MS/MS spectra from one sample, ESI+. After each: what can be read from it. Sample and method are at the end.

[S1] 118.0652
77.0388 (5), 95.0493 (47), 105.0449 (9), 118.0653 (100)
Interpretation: Ion formula probably C8H8N+. Retention 6.1 min.

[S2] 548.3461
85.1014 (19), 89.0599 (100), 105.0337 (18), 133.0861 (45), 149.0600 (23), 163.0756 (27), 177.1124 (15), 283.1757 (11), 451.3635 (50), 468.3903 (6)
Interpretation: [M+NH4]+ of C24H50O10S; a weak lead is CCCCCCCCCCCCOCCOCCOCCOCCOCCOCCOS(=O)(=O)O or something close to it. Likely class: Organic sulfuric acids and derivatives. Retention 6.1 min.
Peaks: 85.1014: C6H13+; 89.0599: C4H9O2+; 105.0337: C7H5O+; 133.0861: C6H13O3+; 149.0600: C9H9O2+; 163.0756: C10H11O2+; 177.1124: C8H17O4+; 283.1757: C12H27O7+; 451.3635: C24H51O7+ (loss of H3NO3S)
Possible structures for C24H50O10S [M+NH4]+ (probability): CCCCCCCCCCCCOCCOCCOCCOCCOCCOCCOS(=O)(=O)O: 0.58; not listed: 0.42

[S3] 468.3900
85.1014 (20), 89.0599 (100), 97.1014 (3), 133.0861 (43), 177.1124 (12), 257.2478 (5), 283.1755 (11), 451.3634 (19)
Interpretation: Ion C24H54NO7+, likely [M+NH4]+ of C24H50O7; structure open. Likely class: Organooxygen compounds. Retention 6.1 min.
Peaks: 85.1014: C6H13+; 257.2478: C16H33O2+; 283.1755: C12H27O7+ (loss of C12H27N); 451.3634: C24H51O7+ (loss of NH3)
Possible structures for C24H50O7 [M+NH4]+ (probability): Hexaethylene glycol monododecyl ether, CCCCCCCCCCCCOCCOCCOCCOCCOCCOCCO: 0.38; CCCCCCCCCCC(C)OCCOCCOCCOCCOCCOCCO (in silico): 0.05; not listed: 0.57

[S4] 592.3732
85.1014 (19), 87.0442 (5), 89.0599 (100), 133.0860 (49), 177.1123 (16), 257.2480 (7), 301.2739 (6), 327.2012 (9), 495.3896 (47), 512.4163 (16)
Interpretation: [M+NH4]+ of C26H54O11S; a weak lead is CCCCCCCCCCCCOCCOCCOCCOCCOCCOCCOCCOS(=O)(=O)O or something close to it. Likely class: Organic sulfuric acids and derivatives. Retention 6.1 min.
Peaks: 85.1014: C6H13+; 87.0442: C4H7O2+; 89.0599: C4H9O2+; 133.0860: C6H13O3+; 177.1123: C8H17O4+; 257.2480: C16H33O2+; 301.2739: C18H37O3+; 327.2012: C14H31O8+; 495.3896: C26H55O8+ (loss of H3NO3S)
Possible structures for C26H54O11S [M+NH4]+ (probability): CCCCCCCCCCCCOCCOCCOCCOCCOCCOCCOCCOS(=O)(=O)O: 0.57; not listed: 0.43

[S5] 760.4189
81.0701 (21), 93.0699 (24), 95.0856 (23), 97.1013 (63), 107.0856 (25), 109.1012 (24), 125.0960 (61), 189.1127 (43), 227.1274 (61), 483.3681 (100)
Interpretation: Small ions: 109.1012 C8H13+, 107.0856 C8H11+, 97.1013 C7H13+, 95.0856 C7H11+, 93.0699 C7H9+, 81.0701 C6H9+. Retention 6.1 min.

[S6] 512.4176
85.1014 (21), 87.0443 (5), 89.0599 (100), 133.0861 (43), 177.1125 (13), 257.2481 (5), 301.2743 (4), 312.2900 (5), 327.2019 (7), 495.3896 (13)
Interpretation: Likely Dodecylheptaglycol, CCCCCCCCCCCCOCCOCCOCCOCCOCCOCCOCCO or a close isomer (C26H54O8, [M+NH4]+). Likely class: Organooxygen compounds. Retention 6.1 min.
Peaks: 85.1014: C6H13+; 87.0443: C4H7O2+; 89.0599: C4H9O2+; 133.0861: C6H13O3+; 177.1125: C8H17O4+; 257.2481: C16H33O2+; 327.2019: C14H31O8+ (loss of C12H27N); 495.3896: C26H55O8+ (loss of NH3)
Possible structures for C26H54O8 [M+NH4]+ (probability): Dodecylheptaglycol, CCCCCCCCCCCCOCCOCCOCCOCCOCCOCCOCCO: 0.70; not listed: 0.30

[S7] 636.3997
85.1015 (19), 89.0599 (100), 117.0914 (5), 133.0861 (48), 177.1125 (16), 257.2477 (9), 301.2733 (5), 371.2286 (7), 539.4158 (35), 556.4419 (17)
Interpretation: Likely CCCCCCCCCCCCOCCOCCOCCOCCOCCOCCOCCOCCOS(=O)(=O)O or a close isomer (C28H58O12S, [M+NH4]+). Likely class: Organic sulfuric acids and derivatives. Retention 6.1 min.
Peaks: 85.1015: C6H13+; 89.0599: C4H9O2+; 117.0914: C6H13O2+; 133.0861: C6H13O3+; 177.1125: C8H17O4+; 257.2477: C16H33O2+; 301.2733: C18H37O3+; 371.2286: C16H35O9+; 539.4158: C28H59O9+ (loss of H3NO3S)
Possible structures for C28H58O12S [M+NH4]+ (probability): CCCCCCCCCCCCOCCOCCOCCOCCOCCOCCOCCOCCOS(=O)(=O)O: 0.72; not listed: 0.28

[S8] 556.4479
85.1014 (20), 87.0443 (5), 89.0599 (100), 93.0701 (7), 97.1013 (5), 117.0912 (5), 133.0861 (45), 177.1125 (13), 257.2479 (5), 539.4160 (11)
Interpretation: Small ions: 133.0861 C6H13O3+, 117.0912 C6H13O2+, 93.0701 C7H9+, 89.0599 C4H9O2+, 85.1014 C6H13+. Retention 6.1 min.

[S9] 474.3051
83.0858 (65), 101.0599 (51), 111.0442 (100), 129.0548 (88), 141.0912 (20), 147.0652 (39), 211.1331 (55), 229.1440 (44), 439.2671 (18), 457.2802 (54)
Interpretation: Ion C24H44NO8+, likely [M+NH4]+ of C24H40O8; structure open. Retention 6.1 min.
Peaks: 83.0858: C6H11+; 101.0599: C5H9O2+; 111.0442: C6H7O2+; 129.0548: C6H9O3+; 141.0912: C8H13O2+; 147.0652: C6H11O4+; 211.1331: C12H19O3+; 229.1440: C12H21O4+; 457.2802: C24H41O8+ (loss of NH3)
Possible structures for C24H40O8 [M+NH4]+ (probability): O=C1CCCCC(=O)OCCCCCCOC(=O)CCCCC(=O)OCCCCCCO1 (in silico): 0.13; not listed: 0.87

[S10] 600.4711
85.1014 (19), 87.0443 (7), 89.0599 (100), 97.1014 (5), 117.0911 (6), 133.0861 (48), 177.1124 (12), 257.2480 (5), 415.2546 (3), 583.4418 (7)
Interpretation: [M+NH4]+ of C30H62O10; a weak lead is CCCCCCCCCCOCC(C)OCC(C)OCCOCCOCCOCCOCCOCCOCCO or something close to it. Likely class: Organooxygen compounds. Retention 6.2 min.
Peaks: 85.1014: C6H13+; 87.0443: C4H7O2+; 89.0599: C4H9O2+; 97.1014: C7H13+; 117.0911: C6H13O2+; 133.0861: C6H13O3+; 177.1124: C8H17O4+; 257.2480: C16H33O2+; 583.4418: C30H63O10+ (loss of NH3)
Possible structures for C30H62O10 [M+NH4]+ (probability): CCCCCCCCCCOCC(C)OCC(C)OCCOCCOCCOCCOCCOCCOCCO: 0.50; Polidocanol, CCCCCCCCCCCCOCCOCCOCCOCCOCCOCCOCCOCCOCCO: 0.03; not listed: 0.47

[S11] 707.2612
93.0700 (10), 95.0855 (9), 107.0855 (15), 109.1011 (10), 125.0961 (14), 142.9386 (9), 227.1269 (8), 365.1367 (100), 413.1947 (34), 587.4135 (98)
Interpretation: Small ions: 109.1011 C8H13+, 107.0855 C8H11+, 95.0855 C7H11+, 93.0700 C7H9+. Retention 6.2 min.

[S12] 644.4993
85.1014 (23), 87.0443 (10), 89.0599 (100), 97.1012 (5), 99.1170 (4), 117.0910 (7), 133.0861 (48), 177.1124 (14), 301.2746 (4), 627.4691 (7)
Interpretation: [M+NH4]+ of C32H66O11; a weak lead is CCCCCCCCCCCCOCCOCCOCCOCCOCCOCCOCCOCCOCCOCCO or something close to it. Likely class: Organooxygen compounds. Retention 6.2 min.
Peaks: 85.1014: C6H13+; 87.0443: C4H7O2+; 89.0599: C4H9O2+; 97.1012: C7H13+; 99.1170: C7H15+; 117.0910: C6H13O2+; 133.0861: C6H13O3+; 177.1124: C8H17O4+; 627.4691: C32H67O11+ (loss of NH3)
Possible structures for C32H66O11 [M+NH4]+ (probability): CCCCCCCCCCCCOCCOCCOCCOCCOCCOCCOCCOCCOCCOCCO: 0.66; CC(C)CC(C)CC(CC(C)C)OCCOCCOCCOCCOCCOCCOCCOCCOCCOCCO: 0.03; not listed: 0.31

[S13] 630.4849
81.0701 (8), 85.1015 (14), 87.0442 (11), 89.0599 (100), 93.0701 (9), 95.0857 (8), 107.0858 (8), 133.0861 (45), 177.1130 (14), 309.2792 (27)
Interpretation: Small ions: 133.0861 C6H13O3+, 107.0858 C8H11+, 95.0857 C7H11+, 93.0701 C7H9+, 89.0599 C4H9O2+, 87.0442 C4H7O2+, 85.1015 C6H13+, 81.0701 C6H9+. Retention 6.2 min.

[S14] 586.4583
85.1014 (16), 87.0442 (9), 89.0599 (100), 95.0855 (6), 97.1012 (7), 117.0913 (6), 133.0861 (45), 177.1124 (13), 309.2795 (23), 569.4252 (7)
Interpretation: Small ions: 133.0861 C6H13O3+, 117.0913 C6H13O2+, 97.1012 C7H13+, 95.0855 C7H11+, 89.0599 C4H9O2+, 87.0442 C4H7O2+, 85.1014 C6H13+. Retention 6.2 min.

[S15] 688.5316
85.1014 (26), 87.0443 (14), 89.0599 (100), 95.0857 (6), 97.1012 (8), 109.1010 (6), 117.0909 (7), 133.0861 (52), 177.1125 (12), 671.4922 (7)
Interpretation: Small ions: 133.0861 C6H13O3+, 109.1010 C8H13+, 97.1012 C7H13+, 95.0857 C7H11+, 89.0599 C4H9O2+, 87.0443 C4H7O2+, 85.1014 C6H13+. Retention 6.2 min.

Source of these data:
Study organism: Homo sapiens
MS platform: Q Exactive
Sample: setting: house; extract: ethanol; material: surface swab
Project: Homechem LCMS data
